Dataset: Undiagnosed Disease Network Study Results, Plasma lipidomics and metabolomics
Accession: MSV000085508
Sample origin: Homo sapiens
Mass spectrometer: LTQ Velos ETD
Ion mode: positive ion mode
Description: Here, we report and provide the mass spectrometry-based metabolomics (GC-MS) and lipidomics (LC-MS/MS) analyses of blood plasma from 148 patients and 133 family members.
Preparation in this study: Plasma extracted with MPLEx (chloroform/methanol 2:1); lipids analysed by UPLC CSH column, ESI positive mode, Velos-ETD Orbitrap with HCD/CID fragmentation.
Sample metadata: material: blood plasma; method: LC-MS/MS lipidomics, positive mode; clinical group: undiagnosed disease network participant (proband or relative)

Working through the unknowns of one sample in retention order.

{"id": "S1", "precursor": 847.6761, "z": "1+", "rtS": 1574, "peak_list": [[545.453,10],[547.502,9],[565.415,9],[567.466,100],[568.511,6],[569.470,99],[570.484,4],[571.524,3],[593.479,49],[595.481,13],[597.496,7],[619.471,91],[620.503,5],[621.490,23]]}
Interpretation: Best ion formula, uncertain: C53H92NaO6+.

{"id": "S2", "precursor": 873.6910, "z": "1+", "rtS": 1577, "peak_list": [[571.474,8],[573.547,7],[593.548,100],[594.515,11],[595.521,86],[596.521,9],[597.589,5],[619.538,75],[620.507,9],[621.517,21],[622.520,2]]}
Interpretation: C55H94NaO6+; most likely C55H94O6 as [M+Na]+. No structure assigned. Likely class: Glycerolipids. A better scan would help confirm this. Estimated probability 0.91.

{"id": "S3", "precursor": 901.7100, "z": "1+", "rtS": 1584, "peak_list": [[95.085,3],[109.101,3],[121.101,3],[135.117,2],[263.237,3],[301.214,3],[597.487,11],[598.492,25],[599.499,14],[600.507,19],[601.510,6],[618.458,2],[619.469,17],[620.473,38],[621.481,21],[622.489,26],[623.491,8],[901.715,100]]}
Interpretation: Low-mass fragments fit 135.117 C10H15+, 121.101 C9H13+, 109.101 C8H13+, 95.085 C7H11+. No formula scored well. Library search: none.

{"id": "S4", "precursor": 944.7668, "z": "1+", "rtS": 1586, "peak_list": [[269.204,3],[287.211,3],[337.267,12],[361.246,1],[573.553,1],[597.476,10],[599.490,31,"C38H65NO4+•"],[601.529,2],[621.543,4],[623.500,100,"C41H67O4+"],[624.195,2],[625.470,8],[645.453,2],[647.491,15,"C42H65NO4+•"],[649.492,4],[909.693,5],[927.714,58],[944.763,3,"C61H102NO6+ precursor"]]}
Interpretation: Best ion formula, uncertain: C61H102NO6+. A better scan would help confirm this. Estimated probability 0.86.

{"id": "S5", "precursor": 925.7219, "z": "1+", "rtS": 1598, "peak_list": [[327.226,2],[595.525,5,"C35H72NaO5+"],[599.533,4],[619.554,3],[621.524,72,"C42H69O3+"],[622.512,12],[623.535,7,"C40H72NaO3+"],[624.506,1],[643.528,7],[645.537,100],[646.519,17],[647.533,12],[648.500,2],[669.507,6],[671.553,4],[907.755,2]]}
Interpretation: C59H98NaO6+; most likely C59H98O6 as [M+Na]+. No structure assigned. Likely class: Glycerolipids. A better scan would help confirm this. Estimated probability 0.89.

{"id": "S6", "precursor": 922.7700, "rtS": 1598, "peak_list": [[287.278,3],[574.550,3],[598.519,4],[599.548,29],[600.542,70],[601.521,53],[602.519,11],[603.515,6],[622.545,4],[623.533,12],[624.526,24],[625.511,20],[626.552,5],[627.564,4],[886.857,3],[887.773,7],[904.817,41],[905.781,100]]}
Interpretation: Best ion formula, uncertain: C59H102NO6+. The selected precursor is its M+2 isotope peak.

{"id": "S7", "precursor": 849.6911, "z": "1+", "rtS": 1600, "peak_list": [[95.085,2,"C7H11+"],[109.101,1,"C8H13+"],[123.117,1,"C9H15+"],[263.237,2,"C18H31O+"],[303.229,2,"C18H32NaO2+"],[547.472,18,"C35H63O4+"],[548.475,5],[569.454,20],[570.457,5],[573.487,5,"C37H65O4+"],[574.491,2],[595.470,6],[596.473,2],[599.503,8,"C39H67O4+"],[600.507,2],[621.485,11,"C39H66NaO4+"],[622.489,3],[849.693,100,"C53H94NaO6+ precursor"]]}
Interpretation: Best ion formula, uncertain: C53H94NaO6+.

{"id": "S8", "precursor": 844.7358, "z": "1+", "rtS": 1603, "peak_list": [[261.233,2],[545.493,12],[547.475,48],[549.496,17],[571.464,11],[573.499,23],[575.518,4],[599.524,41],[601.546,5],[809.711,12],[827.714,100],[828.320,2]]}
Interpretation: The ion is C53H98NO6+. A better scan would help confirm this.

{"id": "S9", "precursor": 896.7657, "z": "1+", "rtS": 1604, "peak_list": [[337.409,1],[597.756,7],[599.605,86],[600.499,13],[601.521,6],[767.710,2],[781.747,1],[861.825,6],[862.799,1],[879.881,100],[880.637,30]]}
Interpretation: Best ion formula, uncertain: C57H102NO6+. A better scan would help confirm this. Much of the strong signal is not assigned to this ion.

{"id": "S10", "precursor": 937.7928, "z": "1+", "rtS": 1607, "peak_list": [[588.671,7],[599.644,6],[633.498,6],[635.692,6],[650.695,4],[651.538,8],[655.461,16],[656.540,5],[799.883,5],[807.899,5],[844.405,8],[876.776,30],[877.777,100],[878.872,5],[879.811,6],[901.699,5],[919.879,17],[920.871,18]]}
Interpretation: Best ion formula, uncertain: C59H105N2O6+. Another ion of the same compound would help confirm this.

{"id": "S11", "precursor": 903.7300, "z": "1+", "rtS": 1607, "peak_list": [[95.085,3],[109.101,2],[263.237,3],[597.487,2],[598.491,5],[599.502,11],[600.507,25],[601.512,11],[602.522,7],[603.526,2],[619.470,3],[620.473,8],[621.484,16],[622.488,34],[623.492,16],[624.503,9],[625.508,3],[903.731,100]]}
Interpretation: Low-mass fragments fit 109.101 C8H13+, 95.085 C7H11+. No formula scored well. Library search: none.

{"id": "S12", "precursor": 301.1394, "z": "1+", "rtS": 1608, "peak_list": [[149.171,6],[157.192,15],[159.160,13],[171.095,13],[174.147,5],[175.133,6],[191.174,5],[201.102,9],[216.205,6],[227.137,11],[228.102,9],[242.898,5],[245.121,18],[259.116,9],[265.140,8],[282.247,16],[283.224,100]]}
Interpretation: The ion is C16H22NaO4+. Another ion of the same compound would help confirm this.

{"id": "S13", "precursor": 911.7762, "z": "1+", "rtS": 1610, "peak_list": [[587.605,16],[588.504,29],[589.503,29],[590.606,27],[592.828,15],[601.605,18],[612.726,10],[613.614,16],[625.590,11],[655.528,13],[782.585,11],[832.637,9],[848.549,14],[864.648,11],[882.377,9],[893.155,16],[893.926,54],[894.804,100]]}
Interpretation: Best ion formula, uncertain: C57H103N2O6+. Another ion of the same compound would help confirm this.

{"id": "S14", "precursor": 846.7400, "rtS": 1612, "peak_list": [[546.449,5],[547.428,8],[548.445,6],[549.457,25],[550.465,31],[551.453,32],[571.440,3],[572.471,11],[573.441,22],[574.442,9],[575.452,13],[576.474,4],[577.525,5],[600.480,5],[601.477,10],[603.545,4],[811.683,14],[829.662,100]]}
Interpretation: Best ion formula, uncertain: C53H98NO6+. The selected precursor is its M+2 isotope peak.

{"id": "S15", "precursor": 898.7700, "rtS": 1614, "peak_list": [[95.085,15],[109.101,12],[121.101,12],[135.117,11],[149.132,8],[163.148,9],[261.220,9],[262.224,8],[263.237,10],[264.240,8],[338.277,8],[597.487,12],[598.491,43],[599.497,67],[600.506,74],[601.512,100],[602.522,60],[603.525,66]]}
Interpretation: Best ion formula, uncertain: C57H102NO6+. The selected precursor is its M+2 isotope peak.

{"id": "S16", "precursor": 601.5167, "z": "1+", "rtS": 1630, "peak_list": [[93.069,18,"C7H9+"],[95.085,66,"C7H11+"],[97.101,20,"C7H13+"],[107.085,16,"C8H11+"],[109.101,44,"C8H13+"],[111.117,9,"C8H15+"],[121.101,36,"C9H13+"],[123.117,26,"C9H15+"],[133.101,11,"C10H13+"],[135.117,31,"C10H15+"],[137.132,12,"C10H17+"],[147.117,9,"C11H15+"],[149.132,18,"C11H17+"],[161.132,10,"C12H17+"],[163.148,13,"C12H19+"],[263.237,24,"C18H31O+"],[265.252,18,"C18H33O+"],[601.518,100,"C39H69O4+ precursor"]]}
Interpretation: Best ion formula, uncertain: C39H69O4+. Estimated probability 0.85.

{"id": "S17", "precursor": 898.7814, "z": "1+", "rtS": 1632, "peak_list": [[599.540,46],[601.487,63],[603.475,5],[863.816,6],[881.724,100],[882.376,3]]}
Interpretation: Best ion formula, uncertain: C57H104NO6+.

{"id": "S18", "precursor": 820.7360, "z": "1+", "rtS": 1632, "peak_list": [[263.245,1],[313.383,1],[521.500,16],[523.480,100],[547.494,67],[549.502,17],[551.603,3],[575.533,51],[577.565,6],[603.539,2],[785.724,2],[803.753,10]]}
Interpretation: Best ion formula, uncertain: C51H98NO6+.

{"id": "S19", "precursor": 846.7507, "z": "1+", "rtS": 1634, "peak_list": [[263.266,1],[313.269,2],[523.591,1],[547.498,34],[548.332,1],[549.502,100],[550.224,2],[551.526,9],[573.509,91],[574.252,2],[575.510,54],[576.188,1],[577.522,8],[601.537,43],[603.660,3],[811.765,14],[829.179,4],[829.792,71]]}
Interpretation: Best ion formula, uncertain: C53H100NO6+.

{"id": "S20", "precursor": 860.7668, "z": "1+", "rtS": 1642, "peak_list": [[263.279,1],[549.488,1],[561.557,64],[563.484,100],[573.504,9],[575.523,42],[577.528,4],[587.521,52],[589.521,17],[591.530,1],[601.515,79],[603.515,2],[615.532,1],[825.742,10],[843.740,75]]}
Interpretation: The ion is C54H102NO6+.

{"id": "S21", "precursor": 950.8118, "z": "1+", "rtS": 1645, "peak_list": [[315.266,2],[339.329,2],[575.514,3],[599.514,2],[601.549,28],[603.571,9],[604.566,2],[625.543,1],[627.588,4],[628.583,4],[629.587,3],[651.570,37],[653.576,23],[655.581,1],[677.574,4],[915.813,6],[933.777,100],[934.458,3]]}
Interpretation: Best ion formula, uncertain: C61H108NO6+. A better scan would help confirm this.

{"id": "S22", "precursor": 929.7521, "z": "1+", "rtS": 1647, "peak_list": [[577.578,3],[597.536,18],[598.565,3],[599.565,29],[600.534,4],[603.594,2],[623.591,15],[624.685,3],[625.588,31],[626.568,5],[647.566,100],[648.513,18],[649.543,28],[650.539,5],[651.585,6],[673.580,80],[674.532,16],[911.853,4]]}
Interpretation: The ion is C59H102NaO6+. A better scan would help confirm this.

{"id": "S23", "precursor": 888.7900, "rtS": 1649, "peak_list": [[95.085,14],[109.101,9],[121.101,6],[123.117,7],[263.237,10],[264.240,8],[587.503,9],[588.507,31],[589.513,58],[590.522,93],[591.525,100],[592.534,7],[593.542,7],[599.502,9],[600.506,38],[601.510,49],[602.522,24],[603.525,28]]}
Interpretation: The ion is C56H104NO6+. The selected precursor is its M+2 isotope peak.

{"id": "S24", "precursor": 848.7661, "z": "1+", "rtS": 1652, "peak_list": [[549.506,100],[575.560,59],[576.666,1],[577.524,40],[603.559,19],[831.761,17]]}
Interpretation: Best ion formula, uncertain: C53H102NO6+.

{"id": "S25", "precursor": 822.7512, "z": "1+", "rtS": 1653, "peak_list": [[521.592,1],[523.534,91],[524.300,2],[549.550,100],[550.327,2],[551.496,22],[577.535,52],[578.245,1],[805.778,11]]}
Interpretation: Best ion formula, uncertain: C51H100NO6+. A better scan would help confirm this.
